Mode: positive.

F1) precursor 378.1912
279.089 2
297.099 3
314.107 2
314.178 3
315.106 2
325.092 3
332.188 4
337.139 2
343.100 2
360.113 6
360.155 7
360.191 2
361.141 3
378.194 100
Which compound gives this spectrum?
Unknown. Observed at 2.7 min.

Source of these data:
Source given for the study: environmental samples
Instrument: Q Exactive
Run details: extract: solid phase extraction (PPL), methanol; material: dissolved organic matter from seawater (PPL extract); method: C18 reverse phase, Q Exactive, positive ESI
Title: Lab ETNP 2017 and 2018
